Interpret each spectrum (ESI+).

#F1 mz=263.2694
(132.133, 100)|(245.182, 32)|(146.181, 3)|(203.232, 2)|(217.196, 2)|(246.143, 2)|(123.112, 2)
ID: Best ion formula, uncertain: C14H35N2O2+. This scan alone may not settle the call. Much of the strong signal is not assigned to this ion. tR 668 s.

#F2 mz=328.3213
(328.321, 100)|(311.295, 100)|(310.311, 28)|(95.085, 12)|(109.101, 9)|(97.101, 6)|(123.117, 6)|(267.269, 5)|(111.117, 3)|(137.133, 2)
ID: Likely NAE 18:0, CCCCCCCCCCCCCCCCCC(=O)NCCO or a close isomer (C20H41NO2, [M+H]+). Class: Organonitrogen compounds. tR 669 s.
Structure candidates for C20H41NO2 [M+H]+, most likely first: 0.70 NAE 18:0, CCCCCCCCCCCCCCCCCC(=O)NCCO | 0.30 other
Assigned peaks: 328.321 C20H42NO2+ precursor | 311.295 C20H39O2+ loss of NH3 | 310.311 C20H40NO+ loss of H2O | 267.269 C18H35O+ loss of C2H7NO | 123.117 C9H15+ | 109.101 C8H13+ | 97.101 C7H13+ | 95.085 C7H11+

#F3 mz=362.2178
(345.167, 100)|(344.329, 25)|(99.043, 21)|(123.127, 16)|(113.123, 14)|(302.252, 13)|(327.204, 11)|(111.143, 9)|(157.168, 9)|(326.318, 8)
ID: Ion formula C17H32NO7+; adduct and structure open. This scan alone may not settle the call. tR 670 s.

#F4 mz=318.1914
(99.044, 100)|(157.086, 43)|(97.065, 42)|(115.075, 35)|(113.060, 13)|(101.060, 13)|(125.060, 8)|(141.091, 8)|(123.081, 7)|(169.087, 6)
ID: C15H28NO6+; most likely C15H24O6 as [M+NH4]+. No structure assigned. tR 673 s.
Structure candidates for C15H24O6 [M+NH4]+, most likely first: 0.11 CC=COC1C(C2COC(C)(C)O2)OC2OC(C)(C)OC21 | 0.89 other
Assigned peaks: 169.087 C9H13O3+ loss of C6H15NO3 | 157.086 C8H13O3+ loss of C7H15NO3 | 141.091 C8H13O2+ loss of C7H15NO4 | 125.060 C7H9O2+ loss of C8H19NO4 | 123.081 C8H11O+ loss of C7H17NO5 | 115.075 C6H11O2+ | 113.060 C6H9O2+ | 101.060 C5H9O2+ | 99.044 C5H7O2+ | 97.065 C6H9O+

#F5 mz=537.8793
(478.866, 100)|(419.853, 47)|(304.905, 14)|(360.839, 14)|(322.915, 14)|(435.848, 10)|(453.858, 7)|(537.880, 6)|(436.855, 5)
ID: Reads as inorganic or metal-containing ion. tR 675 s.

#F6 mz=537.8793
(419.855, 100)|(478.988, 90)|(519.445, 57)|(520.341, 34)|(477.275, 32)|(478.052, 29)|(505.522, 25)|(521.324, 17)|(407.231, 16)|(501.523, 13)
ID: Reads as inorganic or metal-containing ion. This scan alone may not settle the call. tR 675 s.

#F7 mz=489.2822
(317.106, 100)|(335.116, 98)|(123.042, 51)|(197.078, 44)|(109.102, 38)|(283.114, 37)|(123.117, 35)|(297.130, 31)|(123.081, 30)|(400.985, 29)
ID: Best ion formula, uncertain: C26H42NaO7+. tR 677 s.

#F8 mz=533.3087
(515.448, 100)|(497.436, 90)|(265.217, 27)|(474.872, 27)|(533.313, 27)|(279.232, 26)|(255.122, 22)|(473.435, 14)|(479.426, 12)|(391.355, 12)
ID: Best ion formula, uncertain: C28H46NaO8+. This scan alone may not settle the call. tR 678 s.

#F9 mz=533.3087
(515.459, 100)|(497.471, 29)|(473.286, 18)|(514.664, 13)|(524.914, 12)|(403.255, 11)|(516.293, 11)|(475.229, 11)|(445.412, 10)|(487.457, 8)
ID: Best ion formula, uncertain: C28H46NaO8+. This scan alone may not settle the call. tR 678 s.

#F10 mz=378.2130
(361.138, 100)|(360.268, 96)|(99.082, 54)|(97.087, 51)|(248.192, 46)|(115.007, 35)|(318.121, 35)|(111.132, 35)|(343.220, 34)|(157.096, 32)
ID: Unassigned. tR 680 s.

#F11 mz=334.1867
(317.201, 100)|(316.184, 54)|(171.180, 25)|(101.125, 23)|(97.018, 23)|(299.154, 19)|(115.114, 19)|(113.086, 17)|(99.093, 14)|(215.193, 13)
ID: Unknown. tR 681 s.

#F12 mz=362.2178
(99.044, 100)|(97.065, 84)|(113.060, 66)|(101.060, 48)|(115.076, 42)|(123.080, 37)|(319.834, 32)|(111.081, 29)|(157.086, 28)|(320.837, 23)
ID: C17H32NO7+; most likely C17H28O7 as [M+NH4]+. No structure assigned. tR 682 s.
Assigned peaks: 157.086 C8H13O3+ | 123.080 C8H11O+ | 115.076 C6H11O2+ | 113.060 C6H9O2+ | 111.081 C7H11O+ | 101.060 C5H9O2+ | 99.044 C5H7O2+ | 97.065 C6H9O+

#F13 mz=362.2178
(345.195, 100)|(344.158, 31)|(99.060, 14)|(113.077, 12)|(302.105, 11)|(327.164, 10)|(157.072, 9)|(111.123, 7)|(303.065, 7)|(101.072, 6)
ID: Ion formula C17H32NO7+; adduct and structure open. This scan alone may not settle the call. tR 682 s.

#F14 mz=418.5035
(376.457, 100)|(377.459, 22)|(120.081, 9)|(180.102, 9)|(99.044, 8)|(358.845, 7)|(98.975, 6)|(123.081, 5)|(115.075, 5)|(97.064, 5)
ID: Losses from the precursor: C3H6 to 376.457. Small ions: 123.081 C8H11O+, 120.081 C8H10N+, 99.044 C5H7O2+. tR 683 s.

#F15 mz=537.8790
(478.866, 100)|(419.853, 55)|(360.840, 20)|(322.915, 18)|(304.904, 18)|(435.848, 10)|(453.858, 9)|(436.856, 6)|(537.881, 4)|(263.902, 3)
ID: Reads as inorganic or metal-containing ion. tR 684 s.

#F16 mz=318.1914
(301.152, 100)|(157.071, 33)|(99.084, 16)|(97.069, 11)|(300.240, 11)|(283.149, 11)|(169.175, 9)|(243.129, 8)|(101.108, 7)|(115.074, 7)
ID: Ion formula C15H28NO6+; adduct and structure open. This scan alone may not settle the call. tR 688 s.

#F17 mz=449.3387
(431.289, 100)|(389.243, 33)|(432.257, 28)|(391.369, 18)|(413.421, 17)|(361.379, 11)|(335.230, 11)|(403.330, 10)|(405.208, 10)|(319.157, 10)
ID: Best ion formula, uncertain: C26H45N2O4+. This scan alone may not settle the call. tR 692 s.

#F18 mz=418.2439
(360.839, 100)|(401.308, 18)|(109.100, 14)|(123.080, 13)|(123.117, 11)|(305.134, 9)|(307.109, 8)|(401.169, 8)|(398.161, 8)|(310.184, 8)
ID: Small ions: 123.117 C9H15+, 123.080 C8H11O+. tR 693 s.

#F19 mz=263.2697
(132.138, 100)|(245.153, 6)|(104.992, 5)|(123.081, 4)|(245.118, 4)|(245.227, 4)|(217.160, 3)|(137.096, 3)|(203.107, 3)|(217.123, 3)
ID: Best ion formula, uncertain: C14H35N2O2+. tR 694 s.
Assigned peaks: 132.138 C7H18NO+ loss of C7H17NO

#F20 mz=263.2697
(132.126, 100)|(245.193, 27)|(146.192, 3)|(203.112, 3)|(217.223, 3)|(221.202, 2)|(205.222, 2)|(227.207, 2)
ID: Best ion formula, uncertain: C14H35N2O2+. This scan alone may not settle the call. tR 694 s.

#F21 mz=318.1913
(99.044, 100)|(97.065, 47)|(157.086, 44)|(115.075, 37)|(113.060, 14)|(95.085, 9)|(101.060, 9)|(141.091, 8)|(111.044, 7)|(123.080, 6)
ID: C15H28NO6+; most likely C15H24O6 as [M+NH4]+. No structure assigned. tR 697 s.
Structure candidates for C15H24O6 [M+NH4]+, most likely first: 0.11 CC=COC1C(C2COC(C)(C)O2)OC2OC(C)(C)OC21 | 0.89 other
Assigned peaks: 157.086 C8H13O3+ loss of C7H15NO3 | 141.091 C8H13O2+ loss of C7H15NO4 | 123.080 C8H11O+ loss of C7H17NO5 | 115.075 C6H11O2+ | 113.060 C6H9O2+ | 111.044 C6H7O2+ | 101.060 C5H9O2+ | 99.044 C5H7O2+ | 97.065 C6H9O+ | 95.085 C7H11+

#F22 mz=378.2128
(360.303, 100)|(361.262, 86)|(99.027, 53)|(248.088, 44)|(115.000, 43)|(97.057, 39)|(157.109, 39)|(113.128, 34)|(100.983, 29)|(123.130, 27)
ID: Small ions: 157.109 C6H13N4O+. tR 700 s.

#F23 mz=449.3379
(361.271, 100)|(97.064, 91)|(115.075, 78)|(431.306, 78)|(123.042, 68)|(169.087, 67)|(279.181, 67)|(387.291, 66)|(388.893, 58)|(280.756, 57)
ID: Ion formula C26H45N2O4+; adduct and structure open. This scan alone may not settle the call. tR 700 s.

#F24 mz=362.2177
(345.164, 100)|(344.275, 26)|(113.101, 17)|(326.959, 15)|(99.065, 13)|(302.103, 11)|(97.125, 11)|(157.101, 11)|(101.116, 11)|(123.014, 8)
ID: Ion formula C17H32NO7+; adduct and structure open. This scan alone may not settle the call. tR 701 s.

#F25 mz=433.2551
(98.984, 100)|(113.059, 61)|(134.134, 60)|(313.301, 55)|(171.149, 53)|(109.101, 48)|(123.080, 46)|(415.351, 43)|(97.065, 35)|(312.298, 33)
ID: Best ion formula, uncertain: C21H33N6O4+. This spectrum alone may not be enough to confirm it. tR 703 s.

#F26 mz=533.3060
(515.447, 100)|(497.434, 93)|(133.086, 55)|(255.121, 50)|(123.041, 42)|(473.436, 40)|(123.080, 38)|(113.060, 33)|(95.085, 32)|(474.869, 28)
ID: Small ions: 133.086 C6H13O3+, 123.080 C8H11O+, 113.060 C6H9O2+, 95.085 C7H11+. tR 704 s.

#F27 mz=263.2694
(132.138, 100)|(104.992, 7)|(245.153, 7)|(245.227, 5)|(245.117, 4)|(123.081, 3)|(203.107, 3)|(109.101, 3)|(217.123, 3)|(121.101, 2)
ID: Best ion formula, uncertain: C14H35N2O2+. tR 705 s.
Assigned peaks: 132.138 C7H18NO+ loss of C7H17NO

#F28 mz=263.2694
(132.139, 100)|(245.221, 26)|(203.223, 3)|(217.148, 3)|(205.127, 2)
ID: Best ion formula, uncertain: C14H35N2O2+. This scan alone may not settle the call. tR 706 s.
Assigned peaks: 132.139 C7H18NO+ loss of C7H17NO

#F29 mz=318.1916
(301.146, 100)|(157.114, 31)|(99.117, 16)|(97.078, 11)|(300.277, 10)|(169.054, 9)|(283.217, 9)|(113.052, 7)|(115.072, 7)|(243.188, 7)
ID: Ion formula C15H28NO6+; adduct and structure open. This scan alone may not settle the call. Much of the strong signal is not assigned to this ion. tR 708 s.

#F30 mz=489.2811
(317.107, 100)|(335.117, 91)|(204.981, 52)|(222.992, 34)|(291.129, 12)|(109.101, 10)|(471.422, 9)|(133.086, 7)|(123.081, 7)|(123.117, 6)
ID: Small ions: 133.086 C6H13O3+, 123.117 C9H15+, 123.081 C8H11O+, 109.101 C8H13+. tR 708 s.

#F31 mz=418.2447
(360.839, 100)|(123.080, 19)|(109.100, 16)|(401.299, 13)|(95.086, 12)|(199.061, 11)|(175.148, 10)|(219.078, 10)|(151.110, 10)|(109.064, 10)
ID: Small ions: 123.080 C8H11O+, 95.086 C7H11+. tR 709 s.

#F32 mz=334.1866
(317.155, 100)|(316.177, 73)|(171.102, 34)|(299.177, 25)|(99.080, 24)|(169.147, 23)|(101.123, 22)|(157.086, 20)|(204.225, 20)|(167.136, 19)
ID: Losses from the precursor: H2O to 316.177. Small ions: 157.086 C8H13O3+. tR 712 s.

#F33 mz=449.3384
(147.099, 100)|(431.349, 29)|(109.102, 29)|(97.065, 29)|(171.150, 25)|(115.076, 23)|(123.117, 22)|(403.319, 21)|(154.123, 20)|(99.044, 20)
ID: Best ion formula, uncertain: C26H45N2O4+. This scan alone may not settle the call. tR 712 s.

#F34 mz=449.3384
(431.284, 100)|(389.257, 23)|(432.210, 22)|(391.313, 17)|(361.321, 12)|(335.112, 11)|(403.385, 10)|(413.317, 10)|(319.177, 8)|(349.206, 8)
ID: Best ion formula, uncertain: C26H45N2O4+. This scan alone may not settle the call. tR 713 s.

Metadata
Instrument: LTQ Velos ETD
Sample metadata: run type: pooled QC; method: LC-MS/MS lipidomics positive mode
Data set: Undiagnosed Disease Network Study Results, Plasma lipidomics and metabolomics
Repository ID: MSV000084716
